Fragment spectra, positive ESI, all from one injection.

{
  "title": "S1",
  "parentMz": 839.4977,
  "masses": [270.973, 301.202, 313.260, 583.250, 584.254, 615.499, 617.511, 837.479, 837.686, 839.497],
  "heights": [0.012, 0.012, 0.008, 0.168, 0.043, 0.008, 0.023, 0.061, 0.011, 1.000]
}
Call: Ion formula probably C46H72NaO12+. Class: Steroids and steroid derivatives. Eluted at 12.1 min.
Peak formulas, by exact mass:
301.202 = C16H29O5+
583.250 = C30H40NaO10+
839.497 = C46H72NaO12+ (precursor)

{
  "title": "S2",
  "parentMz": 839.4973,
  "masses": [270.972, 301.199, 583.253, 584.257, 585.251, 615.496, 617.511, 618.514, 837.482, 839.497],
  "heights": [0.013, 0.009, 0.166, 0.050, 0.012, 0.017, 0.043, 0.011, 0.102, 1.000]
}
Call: Ion formula probably C46H72NaO12+. Eluted at 12.1 min.

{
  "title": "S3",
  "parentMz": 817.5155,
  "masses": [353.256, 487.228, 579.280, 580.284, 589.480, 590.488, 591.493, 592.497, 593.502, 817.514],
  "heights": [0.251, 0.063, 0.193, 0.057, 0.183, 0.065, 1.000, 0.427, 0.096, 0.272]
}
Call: Ion formula probably C46H73O12+. Class: Steroids and steroid derivatives. This ion alone may not settle the call. Eluted at 12.1 min.
Peak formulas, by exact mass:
579.280 = C30H43O11+
817.514 = C46H73O12+ (precursor)

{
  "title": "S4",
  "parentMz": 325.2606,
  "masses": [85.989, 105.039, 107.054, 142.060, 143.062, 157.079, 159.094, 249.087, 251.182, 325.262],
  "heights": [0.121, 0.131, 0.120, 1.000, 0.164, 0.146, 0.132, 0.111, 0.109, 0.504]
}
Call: By mass alone: 142.060 C5H8N3O2+. Formula: undetermined. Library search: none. Eluted at 6.9 min.

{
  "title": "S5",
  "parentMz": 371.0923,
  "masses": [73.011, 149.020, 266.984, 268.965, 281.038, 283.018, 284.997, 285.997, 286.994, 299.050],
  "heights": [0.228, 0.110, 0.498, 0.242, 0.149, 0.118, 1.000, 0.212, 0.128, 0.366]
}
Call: Reads as iron adduct ion (FeC14H23N2O6+). This scan alone may not settle the call. Eluted at 7.2 min.

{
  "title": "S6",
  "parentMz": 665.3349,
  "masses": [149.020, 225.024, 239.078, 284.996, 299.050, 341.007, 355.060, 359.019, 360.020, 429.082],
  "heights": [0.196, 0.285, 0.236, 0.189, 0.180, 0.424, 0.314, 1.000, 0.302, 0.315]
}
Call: C39H45N4O6+; most likely C39H44N4O6 as [M+H]+. No structure assigned. Class: Tetrapyrroles and derivatives. Eluted at 8.3 min.
Peak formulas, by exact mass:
149.020 = C3H5N2O5+
225.024 = C7H5N4O5+
239.078 = C9H11N4O4+
429.082 = C22H13N4O6+

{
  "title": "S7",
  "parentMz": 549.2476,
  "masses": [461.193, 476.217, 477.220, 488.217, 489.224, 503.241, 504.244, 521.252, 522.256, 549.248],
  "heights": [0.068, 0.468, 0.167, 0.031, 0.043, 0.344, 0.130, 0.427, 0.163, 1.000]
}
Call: Formula candidates: C27H37N2O10+, score 0.49. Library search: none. Eluted at 7.1 min.

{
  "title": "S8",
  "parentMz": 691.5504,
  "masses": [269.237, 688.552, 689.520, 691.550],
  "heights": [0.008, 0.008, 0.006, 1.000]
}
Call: Reads as inorganic or metal-containing ion. Eluted at 10.0 min.

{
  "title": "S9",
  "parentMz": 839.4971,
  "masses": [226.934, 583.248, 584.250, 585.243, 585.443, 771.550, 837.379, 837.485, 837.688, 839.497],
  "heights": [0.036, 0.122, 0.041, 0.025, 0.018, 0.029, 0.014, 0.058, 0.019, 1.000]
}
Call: Ion formula probably C46H72NaO12+. This scan alone may not settle the call. Eluted at 12.0 min.

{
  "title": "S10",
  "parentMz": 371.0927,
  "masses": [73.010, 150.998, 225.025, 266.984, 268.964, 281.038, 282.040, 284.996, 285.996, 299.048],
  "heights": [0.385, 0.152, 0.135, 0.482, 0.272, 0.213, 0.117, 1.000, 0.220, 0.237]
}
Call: Formula candidates: C15H19N2O7S+, score 0.14. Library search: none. Eluted at 8.5 min.

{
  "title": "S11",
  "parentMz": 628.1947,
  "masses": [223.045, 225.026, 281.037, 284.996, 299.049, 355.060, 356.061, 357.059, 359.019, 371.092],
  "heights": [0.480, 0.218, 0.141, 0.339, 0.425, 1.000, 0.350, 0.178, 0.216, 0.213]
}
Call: Formula candidates: C28H38NO11S2+, score 0.12. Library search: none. Eluted at 7.9 min.

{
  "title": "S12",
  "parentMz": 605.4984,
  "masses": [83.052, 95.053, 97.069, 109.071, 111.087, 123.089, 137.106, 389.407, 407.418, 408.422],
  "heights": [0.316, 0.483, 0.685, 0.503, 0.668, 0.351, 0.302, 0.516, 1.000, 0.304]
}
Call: Formula: undetermined. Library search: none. Eluted at 6.9 min.

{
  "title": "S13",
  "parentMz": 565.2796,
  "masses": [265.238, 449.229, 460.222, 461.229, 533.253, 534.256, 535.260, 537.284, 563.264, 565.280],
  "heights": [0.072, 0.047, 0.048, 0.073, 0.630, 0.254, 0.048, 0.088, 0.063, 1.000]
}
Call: Formula candidates: C28H41N2O10+, score 0.55. The first would be C28H40N2O10 as [M+H]+. Under C28H41N2O10+: fragment formulas: 537.284 C27H41N2O9+, 533.253 C27H37N2O9+, 461.229 C24H33N2O7+, 449.229 C23H33N2O7+. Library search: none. Eluted at 7.2 min.

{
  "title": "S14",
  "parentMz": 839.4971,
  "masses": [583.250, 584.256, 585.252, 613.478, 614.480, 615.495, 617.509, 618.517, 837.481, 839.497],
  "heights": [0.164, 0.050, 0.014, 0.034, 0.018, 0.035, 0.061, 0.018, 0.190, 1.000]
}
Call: Ion formula probably C46H72NaO12+. This scan alone may not settle the call. Eluted at 12.1 min.

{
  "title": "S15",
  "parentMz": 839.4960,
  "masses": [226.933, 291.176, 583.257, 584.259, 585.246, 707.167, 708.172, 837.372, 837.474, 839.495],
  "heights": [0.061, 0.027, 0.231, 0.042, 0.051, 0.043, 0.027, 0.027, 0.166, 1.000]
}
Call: Ion formula probably C46H72NaO12+. This scan alone may not settle the call. Eluted at 11.9 min.

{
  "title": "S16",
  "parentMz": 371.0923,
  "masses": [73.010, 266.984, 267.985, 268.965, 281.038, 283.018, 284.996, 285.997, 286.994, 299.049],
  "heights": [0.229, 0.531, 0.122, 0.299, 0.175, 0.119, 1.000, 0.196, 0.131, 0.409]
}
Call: Reads as iron adduct ion (FeC14H23N2O6+). This scan alone may not settle the call. Eluted at 7.2 min.

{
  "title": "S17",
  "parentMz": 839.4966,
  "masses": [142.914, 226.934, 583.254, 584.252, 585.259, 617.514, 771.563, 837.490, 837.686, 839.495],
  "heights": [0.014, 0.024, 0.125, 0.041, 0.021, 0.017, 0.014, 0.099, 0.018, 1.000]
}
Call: Ion formula probably C46H72NaO12+. This scan alone may not settle the call. Eluted at 12.0 min.

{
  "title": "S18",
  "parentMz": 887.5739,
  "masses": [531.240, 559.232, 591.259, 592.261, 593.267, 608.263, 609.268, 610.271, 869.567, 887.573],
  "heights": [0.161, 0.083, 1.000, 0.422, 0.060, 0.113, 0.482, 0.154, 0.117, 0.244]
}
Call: Ion formula probably C55H75N4O6+. The call may need more than this one scan. Eluted at 11.9 min.
Possible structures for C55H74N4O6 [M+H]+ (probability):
Bacteriochlorophyll B, CC=C1c2cc3[nH]c4c(c3C)C(=O)C(C(=O)OC)c4c3nc(cc4[nH]c(cc(n2)C1C)c(C(C)=O)c4C)C(C)C3CCC(=O)OCC=C(C)CCCC(C)CCCC(C)CCCC(C)C, p=10%
C=Cc1c2[nH]c(c1C)C=C1NC(=C3c4[nH]c(c(C)c4C(=O)C3C(=O)OC)C=c3[nH]c(c(C=O)c3CC)=C2)C(CCC(=O)OCC=C(C)CCCC(C)CCCC(C)CCCC(C)C)C1C, p=3%
something else, p=87%
Peak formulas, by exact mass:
531.240 = C33H31N4O3+
559.232 = C34H31N4O4+
591.259 = C35H35N4O5+
609.268 = C35H37N4O6+
887.573 = C55H75N4O6+ (precursor)

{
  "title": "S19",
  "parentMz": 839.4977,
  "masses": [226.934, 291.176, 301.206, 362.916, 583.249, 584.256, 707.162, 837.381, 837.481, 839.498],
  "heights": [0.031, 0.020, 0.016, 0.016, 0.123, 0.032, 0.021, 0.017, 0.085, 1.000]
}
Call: Ion formula probably C46H72NaO12+. Eluted at 12.0 min.
Peak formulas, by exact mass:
291.176 = C21H23O+
583.249 = C30H40NaO10+
839.498 = C46H72NaO12+ (precursor)

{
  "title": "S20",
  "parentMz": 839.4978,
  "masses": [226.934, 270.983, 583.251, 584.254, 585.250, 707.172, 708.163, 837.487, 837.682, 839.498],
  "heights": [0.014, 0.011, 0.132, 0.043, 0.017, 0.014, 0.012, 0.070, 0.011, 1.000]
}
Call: Ion formula probably C46H72NaO12+. This scan alone may not settle the call. Eluted at 12.0 min.

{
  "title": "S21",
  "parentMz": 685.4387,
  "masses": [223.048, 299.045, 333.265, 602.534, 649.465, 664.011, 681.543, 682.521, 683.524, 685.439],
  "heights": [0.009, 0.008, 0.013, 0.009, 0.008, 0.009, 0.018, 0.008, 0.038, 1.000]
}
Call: The ion is C42H63NaO4P+. This ion alone may not settle the call. Eluted at 10.2 min.

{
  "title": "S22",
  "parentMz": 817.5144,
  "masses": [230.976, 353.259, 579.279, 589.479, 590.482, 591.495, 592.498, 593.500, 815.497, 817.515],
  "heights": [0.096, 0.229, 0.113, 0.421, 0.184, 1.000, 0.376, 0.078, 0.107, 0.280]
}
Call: Ion formula probably C46H73O12+. This ion alone may not settle the call. Eluted at 12.2 min.
Peak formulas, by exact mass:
579.279 = C30H43O11+
817.515 = C46H73O12+ (precursor)

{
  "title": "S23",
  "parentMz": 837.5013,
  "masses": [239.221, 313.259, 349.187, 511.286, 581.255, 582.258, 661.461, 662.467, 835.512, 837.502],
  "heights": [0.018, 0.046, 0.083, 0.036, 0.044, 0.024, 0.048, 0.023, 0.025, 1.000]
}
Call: Mass differences fit C6H8O6 to 661.461. Formula: undetermined. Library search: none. Eluted at 7.7 min.

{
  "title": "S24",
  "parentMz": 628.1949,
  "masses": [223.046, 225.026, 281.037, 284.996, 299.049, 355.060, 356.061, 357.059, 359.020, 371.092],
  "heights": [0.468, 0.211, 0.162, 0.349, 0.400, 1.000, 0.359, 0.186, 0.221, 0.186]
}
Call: Ion formula probably C27H34NO16+. This ion alone may not settle the call. Eluted at 7.8 min.
Peak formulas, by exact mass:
223.046 = C7H11O8+
225.026 = C6H9O9+
357.059 = C18H13O8+

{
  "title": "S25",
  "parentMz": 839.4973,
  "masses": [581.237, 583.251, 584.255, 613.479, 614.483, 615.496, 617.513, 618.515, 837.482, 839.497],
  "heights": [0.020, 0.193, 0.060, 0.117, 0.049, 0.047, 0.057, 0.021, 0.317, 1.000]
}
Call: Ion formula probably C46H72NaO12+. This scan alone may not settle the call. Eluted at 12.2 min.

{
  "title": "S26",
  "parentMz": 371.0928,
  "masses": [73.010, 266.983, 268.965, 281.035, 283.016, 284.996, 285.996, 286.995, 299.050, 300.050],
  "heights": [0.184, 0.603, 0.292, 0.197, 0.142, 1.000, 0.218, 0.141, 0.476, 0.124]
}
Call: Reads as iron adduct ion (FeC14H23N2O6+). This scan alone may not settle the call. Eluted at 7.8 min.

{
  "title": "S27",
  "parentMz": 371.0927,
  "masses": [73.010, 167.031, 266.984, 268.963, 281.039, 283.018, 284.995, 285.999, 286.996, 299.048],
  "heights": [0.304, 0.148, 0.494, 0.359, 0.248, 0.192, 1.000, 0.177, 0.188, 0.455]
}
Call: Formula candidates: C15H19N2O7S+, score 0.13. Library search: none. Eluted at 8.5 min.

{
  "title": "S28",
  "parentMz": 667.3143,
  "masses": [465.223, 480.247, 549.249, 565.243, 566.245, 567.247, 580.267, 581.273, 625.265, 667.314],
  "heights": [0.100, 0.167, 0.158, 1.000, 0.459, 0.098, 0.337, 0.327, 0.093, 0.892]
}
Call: Ion formula probably C38H43N4O7+. Eluted at 7.6 min.
Peak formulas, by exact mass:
480.247 = C27H34N3O5+
549.249 = C33H33N4O4+
565.243 = C33H33N4O5+
580.267 = C36H38NO6+
581.273 = C34H37N4O5+
625.265 = C35H37N4O7+
667.314 = C38H43N4O7+ (precursor)

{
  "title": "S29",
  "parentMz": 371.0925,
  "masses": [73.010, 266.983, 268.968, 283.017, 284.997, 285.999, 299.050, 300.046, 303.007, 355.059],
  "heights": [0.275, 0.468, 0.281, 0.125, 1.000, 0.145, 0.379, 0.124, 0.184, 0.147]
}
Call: Reads as iron adduct ion (FeC14H23N2O6+). This scan alone may not settle the call. Eluted at 8.7 min.

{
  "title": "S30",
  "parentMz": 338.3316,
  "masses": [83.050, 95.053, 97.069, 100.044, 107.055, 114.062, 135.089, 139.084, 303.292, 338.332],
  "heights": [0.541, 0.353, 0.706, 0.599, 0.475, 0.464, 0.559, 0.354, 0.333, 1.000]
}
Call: Mass differences fit H2O + NH3 to 303.292. Formula: undetermined. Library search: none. Eluted at 8.0 min.

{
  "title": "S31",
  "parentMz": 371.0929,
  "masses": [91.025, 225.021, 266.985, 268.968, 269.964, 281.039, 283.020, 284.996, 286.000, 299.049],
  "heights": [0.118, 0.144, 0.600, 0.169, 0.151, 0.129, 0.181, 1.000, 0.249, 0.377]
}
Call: Reads as iron adduct ion (FeC14H23N2O6+). This scan alone may not settle the call. Eluted at 8.5 min.

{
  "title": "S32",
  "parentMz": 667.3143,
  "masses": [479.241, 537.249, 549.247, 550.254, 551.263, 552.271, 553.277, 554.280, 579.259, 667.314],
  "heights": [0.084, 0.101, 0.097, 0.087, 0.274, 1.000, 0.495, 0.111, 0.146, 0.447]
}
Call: C38H43N4O7+; most likely C38H42N4O7 as [M+H]+. No structure assigned. Eluted at 7.4 min.
Peak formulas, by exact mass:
549.247 = C33H33N4O4+
551.263 = C33H35N4O4+
579.259 = C34H35N4O5+
667.314 = C38H43N4O7+ (precursor)

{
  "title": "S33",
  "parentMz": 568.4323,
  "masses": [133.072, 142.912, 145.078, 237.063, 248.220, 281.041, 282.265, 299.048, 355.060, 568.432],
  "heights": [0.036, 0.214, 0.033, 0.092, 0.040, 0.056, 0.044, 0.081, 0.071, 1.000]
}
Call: Formula: undetermined. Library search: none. Eluted at 8.2 min.

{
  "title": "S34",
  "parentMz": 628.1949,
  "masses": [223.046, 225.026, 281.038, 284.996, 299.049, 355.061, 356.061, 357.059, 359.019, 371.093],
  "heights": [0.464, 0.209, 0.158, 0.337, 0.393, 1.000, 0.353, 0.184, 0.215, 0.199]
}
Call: Formula candidates: C28H38NO11S2+, score 0.10. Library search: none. Eluted at 7.8 min.

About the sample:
Organism: Rivulariaceae (cyanobacteria)
Acquired on: maXis
Run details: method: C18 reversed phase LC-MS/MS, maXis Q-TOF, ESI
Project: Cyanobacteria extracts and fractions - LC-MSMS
Tags: Rivulariaceae, Cyanobacteria
